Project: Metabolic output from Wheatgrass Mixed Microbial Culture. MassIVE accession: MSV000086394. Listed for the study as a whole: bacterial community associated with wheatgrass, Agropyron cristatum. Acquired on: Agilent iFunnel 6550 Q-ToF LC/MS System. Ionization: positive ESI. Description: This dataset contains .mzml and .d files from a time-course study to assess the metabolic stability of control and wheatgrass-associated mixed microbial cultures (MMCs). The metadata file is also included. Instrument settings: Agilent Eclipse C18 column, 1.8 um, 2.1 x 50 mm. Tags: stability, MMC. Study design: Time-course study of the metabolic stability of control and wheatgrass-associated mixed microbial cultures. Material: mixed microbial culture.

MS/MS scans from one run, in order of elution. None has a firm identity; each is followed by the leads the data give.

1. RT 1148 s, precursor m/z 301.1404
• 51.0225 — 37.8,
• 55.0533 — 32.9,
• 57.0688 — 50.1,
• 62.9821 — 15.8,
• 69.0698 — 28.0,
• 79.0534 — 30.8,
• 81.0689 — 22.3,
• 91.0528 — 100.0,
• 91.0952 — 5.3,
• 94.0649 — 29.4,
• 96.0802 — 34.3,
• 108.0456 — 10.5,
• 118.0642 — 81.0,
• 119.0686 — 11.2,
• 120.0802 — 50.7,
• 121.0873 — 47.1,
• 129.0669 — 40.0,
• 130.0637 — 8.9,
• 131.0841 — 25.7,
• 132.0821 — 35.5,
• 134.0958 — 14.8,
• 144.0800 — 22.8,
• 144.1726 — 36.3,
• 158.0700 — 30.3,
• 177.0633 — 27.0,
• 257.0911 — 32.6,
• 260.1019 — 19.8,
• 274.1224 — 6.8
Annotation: Small ions: 144.0800 C10H10N+, 134.0958 C9H12N+, 120.0802 C8H10N+, 96.0802 C6H10N+, 94.0649 C6H8N+, 79.0534 C6H7+, 69.0698 C5H9+, 51.0225 C4H3+. Commonly read as 120.0802 (phenylalanine immonium), though other structures fit.

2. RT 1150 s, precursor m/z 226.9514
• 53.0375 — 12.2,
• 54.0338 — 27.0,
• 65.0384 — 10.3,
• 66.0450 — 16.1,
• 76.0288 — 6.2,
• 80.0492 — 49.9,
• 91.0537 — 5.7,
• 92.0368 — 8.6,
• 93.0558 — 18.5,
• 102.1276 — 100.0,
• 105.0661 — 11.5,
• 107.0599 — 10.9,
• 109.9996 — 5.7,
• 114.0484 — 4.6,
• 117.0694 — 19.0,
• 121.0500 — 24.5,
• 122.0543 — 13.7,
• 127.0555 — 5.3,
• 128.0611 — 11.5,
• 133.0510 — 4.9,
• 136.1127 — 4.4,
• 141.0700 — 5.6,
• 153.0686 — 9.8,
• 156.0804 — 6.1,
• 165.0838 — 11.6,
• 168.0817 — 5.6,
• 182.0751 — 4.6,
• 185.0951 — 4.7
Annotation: Not annotated.

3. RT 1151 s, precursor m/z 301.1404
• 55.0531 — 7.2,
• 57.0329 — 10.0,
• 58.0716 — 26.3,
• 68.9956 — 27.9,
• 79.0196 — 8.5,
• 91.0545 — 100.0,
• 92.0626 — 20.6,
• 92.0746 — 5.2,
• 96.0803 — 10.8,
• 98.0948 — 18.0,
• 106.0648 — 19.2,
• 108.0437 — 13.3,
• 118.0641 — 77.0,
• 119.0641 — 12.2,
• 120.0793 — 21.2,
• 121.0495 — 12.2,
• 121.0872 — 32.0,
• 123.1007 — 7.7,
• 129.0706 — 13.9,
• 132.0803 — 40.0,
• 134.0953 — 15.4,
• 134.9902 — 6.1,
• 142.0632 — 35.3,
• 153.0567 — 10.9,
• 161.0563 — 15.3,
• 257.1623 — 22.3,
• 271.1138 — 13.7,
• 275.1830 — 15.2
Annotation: Tentative composition C14H17N6O2+. (p = 0.59)

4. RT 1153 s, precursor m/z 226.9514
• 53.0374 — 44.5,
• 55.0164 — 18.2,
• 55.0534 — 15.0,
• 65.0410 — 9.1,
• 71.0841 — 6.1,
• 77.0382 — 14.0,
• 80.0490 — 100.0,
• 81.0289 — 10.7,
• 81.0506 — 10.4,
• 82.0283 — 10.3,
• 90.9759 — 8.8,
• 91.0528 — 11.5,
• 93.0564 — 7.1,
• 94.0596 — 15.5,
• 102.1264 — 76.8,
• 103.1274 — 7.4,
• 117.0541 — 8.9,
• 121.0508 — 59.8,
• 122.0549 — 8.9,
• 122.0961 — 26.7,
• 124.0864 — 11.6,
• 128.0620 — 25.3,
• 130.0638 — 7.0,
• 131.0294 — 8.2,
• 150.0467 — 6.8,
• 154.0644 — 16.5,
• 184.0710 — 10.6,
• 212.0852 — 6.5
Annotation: Unknown.

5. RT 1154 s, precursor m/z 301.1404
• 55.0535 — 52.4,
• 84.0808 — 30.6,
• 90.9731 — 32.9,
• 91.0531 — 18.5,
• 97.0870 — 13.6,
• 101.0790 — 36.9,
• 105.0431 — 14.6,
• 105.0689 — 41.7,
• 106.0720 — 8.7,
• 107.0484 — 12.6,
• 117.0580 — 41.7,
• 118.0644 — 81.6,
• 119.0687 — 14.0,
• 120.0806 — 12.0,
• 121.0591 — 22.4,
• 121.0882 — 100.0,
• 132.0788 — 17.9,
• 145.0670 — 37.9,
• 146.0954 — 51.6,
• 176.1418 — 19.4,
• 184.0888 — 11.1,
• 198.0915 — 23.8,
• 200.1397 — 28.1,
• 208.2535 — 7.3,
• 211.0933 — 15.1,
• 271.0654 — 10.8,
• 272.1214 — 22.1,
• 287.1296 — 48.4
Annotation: Small ions: 120.0806 C8H10N+, 118.0644 C8H8N+, 84.0808 C5H10N+, 55.0535 C4H7+. Commonly read as 84.0808 (lysine or pipecolate immonium), though other structures fit.

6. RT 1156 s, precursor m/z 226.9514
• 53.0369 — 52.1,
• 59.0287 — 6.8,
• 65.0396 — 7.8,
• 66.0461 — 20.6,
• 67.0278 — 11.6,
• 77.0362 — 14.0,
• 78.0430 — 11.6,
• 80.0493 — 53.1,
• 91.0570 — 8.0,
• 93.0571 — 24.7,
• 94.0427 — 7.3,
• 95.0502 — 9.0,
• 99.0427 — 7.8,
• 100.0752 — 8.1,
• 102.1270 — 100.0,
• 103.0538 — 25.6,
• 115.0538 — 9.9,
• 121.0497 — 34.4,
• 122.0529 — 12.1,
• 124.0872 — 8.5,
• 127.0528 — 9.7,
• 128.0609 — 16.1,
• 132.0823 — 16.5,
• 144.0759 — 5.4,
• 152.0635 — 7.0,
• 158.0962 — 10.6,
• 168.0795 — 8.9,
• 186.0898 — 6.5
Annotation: No confident match or formula.

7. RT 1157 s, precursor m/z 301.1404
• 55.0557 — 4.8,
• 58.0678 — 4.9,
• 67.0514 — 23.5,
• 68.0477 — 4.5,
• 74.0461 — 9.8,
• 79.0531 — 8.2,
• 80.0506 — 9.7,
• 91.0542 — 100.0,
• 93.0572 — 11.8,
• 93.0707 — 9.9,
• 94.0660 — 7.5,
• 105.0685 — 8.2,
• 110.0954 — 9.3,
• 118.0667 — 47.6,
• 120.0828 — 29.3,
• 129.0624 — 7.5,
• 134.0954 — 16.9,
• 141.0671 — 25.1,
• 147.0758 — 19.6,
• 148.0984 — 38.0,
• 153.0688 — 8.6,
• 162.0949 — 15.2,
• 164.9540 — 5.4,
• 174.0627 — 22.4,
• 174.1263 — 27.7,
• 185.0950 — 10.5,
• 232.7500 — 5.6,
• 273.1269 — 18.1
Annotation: Small ions: 147.0758 C5H11N2O3+, 134.0954 C9H12N+, 91.0542 C7H7+. Commonly read as 91.0542 (benzyl or tropylium), though other structures fit.

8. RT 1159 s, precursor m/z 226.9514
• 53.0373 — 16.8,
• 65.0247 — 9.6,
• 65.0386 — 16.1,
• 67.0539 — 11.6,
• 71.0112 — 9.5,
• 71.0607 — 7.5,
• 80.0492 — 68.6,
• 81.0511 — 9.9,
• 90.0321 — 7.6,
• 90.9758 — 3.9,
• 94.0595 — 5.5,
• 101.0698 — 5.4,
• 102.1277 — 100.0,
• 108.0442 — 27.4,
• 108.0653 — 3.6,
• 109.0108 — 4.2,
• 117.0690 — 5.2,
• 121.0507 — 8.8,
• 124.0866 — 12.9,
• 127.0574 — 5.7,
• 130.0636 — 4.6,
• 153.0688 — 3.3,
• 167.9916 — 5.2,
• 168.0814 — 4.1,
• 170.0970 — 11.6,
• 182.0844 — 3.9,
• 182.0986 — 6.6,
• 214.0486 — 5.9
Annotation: Not annotated.

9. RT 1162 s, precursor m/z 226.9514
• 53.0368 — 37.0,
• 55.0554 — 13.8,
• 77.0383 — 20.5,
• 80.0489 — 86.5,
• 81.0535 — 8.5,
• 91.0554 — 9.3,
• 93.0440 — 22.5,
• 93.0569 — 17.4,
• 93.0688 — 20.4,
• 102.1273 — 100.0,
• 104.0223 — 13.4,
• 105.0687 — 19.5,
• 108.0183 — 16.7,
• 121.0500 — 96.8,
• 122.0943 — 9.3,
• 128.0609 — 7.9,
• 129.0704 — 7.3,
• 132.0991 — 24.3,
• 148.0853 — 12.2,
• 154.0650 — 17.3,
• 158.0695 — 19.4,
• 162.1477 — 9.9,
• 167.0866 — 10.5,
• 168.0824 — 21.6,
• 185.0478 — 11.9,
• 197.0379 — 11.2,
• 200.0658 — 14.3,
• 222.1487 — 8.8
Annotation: Unassigned.

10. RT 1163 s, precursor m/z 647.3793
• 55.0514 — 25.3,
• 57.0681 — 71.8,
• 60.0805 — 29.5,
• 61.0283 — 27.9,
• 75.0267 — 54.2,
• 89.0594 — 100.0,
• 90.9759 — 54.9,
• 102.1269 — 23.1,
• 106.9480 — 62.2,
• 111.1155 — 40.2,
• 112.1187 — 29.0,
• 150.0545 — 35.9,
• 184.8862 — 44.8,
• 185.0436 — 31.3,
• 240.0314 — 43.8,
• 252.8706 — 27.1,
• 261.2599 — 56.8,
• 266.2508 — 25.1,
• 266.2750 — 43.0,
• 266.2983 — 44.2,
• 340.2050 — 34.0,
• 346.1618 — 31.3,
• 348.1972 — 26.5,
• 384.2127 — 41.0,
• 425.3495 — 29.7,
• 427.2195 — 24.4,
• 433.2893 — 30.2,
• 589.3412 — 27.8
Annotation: Small ions: 102.1269 C6H16N+, 89.0594 C4H9O2+, 61.0283 C2H5O2+, 60.0805 C3H10N+. Commonly read as 89.0594 (polyethylene glycol unit), though other structures fit.

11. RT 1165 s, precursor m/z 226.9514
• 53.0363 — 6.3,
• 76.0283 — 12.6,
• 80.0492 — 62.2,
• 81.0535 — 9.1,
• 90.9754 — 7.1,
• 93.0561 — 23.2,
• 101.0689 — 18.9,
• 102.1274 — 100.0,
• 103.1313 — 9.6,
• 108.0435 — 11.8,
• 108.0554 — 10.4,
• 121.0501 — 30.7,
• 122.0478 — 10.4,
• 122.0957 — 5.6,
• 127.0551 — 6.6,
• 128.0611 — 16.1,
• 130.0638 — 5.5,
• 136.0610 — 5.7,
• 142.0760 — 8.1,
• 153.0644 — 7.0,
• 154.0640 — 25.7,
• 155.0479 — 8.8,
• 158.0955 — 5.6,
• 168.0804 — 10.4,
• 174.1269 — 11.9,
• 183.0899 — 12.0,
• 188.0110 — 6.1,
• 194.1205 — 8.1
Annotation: No annotation.

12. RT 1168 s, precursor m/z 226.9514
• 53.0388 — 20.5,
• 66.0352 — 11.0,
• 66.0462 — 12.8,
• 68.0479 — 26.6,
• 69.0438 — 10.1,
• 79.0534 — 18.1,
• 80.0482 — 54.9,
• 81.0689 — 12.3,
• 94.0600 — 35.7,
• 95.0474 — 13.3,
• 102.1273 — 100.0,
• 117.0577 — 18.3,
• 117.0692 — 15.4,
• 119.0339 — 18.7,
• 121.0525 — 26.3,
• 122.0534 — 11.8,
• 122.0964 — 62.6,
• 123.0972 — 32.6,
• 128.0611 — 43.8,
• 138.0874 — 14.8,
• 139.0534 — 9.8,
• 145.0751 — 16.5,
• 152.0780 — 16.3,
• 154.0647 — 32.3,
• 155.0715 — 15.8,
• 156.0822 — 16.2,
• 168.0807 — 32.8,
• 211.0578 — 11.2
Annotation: No annotation.

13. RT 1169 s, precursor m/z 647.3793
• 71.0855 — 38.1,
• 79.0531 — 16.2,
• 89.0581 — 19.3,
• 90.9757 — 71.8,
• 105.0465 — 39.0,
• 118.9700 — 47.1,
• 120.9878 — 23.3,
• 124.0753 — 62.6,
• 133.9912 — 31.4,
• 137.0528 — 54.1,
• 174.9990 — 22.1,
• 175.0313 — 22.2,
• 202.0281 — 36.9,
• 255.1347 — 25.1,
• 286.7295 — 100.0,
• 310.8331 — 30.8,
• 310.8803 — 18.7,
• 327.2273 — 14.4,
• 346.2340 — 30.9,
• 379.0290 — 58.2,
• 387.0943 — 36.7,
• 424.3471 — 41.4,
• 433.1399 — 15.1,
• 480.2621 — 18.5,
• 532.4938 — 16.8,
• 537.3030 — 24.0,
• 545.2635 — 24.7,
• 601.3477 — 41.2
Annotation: Small ions: 71.0855 C5H11+.

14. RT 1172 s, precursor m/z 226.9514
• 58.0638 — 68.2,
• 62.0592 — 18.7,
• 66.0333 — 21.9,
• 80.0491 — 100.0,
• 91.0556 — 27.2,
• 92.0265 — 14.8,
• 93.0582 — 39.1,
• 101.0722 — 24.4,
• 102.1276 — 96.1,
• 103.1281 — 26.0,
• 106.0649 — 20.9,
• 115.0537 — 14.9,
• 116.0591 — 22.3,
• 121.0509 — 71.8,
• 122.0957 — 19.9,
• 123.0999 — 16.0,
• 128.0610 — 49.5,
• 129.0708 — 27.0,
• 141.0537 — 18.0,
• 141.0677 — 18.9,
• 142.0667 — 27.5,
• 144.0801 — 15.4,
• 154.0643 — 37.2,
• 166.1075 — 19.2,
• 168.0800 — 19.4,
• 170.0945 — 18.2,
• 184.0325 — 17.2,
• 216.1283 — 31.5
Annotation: Not annotated.

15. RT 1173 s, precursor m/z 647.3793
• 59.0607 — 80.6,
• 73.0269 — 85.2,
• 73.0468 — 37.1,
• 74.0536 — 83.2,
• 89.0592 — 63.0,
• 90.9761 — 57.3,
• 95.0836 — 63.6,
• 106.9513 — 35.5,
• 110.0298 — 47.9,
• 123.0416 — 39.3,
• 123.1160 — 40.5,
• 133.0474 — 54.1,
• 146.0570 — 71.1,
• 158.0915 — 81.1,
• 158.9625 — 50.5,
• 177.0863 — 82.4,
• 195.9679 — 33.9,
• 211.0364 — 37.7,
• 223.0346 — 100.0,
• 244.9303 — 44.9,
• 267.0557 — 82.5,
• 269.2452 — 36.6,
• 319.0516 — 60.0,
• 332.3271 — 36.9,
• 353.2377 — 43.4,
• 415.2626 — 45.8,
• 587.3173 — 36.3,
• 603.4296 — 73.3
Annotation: Small ions: 158.0915 C6H12N3O2+, 123.1160 C9H15+, 89.0592 C4H9O2+, 59.0607 C2H7N2+. Commonly read as 89.0592 (polyethylene glycol unit), though other structures fit.

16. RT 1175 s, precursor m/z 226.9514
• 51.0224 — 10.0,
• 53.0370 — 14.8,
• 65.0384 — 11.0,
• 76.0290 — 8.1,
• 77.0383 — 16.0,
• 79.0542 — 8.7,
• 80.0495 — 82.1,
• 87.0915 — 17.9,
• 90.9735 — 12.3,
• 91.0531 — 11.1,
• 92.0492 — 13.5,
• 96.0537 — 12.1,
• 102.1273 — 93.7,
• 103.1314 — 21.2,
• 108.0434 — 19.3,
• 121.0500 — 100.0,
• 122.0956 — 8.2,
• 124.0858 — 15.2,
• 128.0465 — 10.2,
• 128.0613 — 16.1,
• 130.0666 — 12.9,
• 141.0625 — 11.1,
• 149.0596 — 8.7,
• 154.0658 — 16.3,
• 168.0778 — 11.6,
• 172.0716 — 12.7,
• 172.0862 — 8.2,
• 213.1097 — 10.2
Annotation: No confident match or formula.

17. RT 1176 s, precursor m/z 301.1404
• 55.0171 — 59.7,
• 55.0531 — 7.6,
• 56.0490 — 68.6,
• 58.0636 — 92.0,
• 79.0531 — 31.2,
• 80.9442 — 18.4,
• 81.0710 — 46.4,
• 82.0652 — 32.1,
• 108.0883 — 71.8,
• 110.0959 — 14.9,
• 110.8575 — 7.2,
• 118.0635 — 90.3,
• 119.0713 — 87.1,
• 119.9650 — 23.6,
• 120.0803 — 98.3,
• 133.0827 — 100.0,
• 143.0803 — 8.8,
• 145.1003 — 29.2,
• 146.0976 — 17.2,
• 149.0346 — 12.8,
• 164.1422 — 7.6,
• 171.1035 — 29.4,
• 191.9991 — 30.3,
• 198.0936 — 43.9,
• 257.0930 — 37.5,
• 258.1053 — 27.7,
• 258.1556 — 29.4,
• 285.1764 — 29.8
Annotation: Small ions: 145.1003 C11H13+, 120.0803 C8H10N+, 110.0959 C7H12N+, 82.0652 C5H8N+, 56.0490 C3H6N+, 55.0171 C3H3O+. Commonly read as 120.0803 (phenylalanine immonium), though other structures fit.

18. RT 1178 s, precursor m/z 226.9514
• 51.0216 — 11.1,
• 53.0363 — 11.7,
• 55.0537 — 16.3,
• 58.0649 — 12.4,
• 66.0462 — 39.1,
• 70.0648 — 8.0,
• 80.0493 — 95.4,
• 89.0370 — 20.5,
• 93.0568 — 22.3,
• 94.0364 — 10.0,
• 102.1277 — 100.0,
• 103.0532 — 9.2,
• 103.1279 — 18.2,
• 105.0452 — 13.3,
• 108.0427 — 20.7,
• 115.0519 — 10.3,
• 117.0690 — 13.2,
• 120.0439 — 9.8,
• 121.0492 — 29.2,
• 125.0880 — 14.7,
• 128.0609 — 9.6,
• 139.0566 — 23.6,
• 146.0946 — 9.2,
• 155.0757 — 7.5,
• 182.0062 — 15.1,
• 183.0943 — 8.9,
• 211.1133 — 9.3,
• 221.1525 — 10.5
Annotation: No confident match or formula.

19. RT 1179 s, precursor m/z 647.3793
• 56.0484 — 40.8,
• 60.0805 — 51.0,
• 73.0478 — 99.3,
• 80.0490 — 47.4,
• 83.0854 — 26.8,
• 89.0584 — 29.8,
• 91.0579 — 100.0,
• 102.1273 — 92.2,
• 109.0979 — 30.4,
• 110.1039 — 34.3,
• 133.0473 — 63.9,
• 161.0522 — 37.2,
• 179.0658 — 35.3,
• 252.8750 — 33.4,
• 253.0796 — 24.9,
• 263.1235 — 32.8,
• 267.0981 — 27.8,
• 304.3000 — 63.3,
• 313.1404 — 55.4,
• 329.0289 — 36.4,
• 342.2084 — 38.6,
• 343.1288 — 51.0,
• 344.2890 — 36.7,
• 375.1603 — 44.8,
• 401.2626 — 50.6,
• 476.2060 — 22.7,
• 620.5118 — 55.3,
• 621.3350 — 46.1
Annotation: Small ions: 102.1273 C6H16N+, 83.0854 C6H11+, 80.0490 C5H6N+, 60.0805 C3H10N+.
